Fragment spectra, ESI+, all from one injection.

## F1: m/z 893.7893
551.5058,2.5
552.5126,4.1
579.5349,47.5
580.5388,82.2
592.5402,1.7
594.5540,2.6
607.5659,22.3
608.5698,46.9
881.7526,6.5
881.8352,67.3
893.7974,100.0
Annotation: Ion formula probably C57H106NaO5+. Another ion of the same compound would help confirm this. tR 659 s.

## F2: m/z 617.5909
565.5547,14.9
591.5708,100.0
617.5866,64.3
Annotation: Formula candidates: C41H77O3+ 0.45. tR 668 s.

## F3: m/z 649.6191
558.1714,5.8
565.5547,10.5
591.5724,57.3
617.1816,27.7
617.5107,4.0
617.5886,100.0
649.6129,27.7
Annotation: Likely inorganic or metal-containing ion. tR 669 s.

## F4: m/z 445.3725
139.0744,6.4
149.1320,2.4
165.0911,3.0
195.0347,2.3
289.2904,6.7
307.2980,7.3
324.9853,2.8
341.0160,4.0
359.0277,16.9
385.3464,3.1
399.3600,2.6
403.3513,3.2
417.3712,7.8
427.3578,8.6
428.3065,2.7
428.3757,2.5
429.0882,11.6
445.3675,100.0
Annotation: Likely siloxane background ion. tR 728 s.

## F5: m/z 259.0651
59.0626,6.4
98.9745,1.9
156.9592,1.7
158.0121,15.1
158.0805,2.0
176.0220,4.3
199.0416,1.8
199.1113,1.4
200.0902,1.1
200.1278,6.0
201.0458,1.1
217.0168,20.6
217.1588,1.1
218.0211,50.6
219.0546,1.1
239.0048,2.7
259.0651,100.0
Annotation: Reads as iron adduct ion (FeC13H17NO+). tR 777 s.

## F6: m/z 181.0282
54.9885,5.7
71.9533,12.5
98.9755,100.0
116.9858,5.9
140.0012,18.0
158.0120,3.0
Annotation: Reads as calcium adduct ion (CaC6H9N2O2+). tR 799 s.

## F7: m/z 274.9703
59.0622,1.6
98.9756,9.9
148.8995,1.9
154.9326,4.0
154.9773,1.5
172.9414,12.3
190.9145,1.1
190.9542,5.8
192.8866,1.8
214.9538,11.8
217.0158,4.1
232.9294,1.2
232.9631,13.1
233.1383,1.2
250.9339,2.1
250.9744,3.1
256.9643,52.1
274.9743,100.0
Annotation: Likely inorganic or metal-containing ion. tR 802 s.

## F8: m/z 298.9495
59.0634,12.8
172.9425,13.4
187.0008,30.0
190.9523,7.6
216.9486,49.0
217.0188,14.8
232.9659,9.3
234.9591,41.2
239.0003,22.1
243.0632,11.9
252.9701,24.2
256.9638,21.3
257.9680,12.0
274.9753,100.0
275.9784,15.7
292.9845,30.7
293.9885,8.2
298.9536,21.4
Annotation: Likely inorganic or metal-containing ion. tR 809 s.

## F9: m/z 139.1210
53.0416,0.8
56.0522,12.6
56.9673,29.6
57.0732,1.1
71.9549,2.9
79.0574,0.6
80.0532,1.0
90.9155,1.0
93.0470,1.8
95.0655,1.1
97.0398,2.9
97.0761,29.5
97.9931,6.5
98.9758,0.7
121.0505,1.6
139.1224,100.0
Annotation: Unknown. tR 825 s.

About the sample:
Organism: Rattus norvegicus
Preparation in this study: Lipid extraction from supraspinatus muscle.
Sample metadata: time: 30 days after surgery; material: supraspinatus muscle; setting: left shoulder; health: rotator cuff tear
Project: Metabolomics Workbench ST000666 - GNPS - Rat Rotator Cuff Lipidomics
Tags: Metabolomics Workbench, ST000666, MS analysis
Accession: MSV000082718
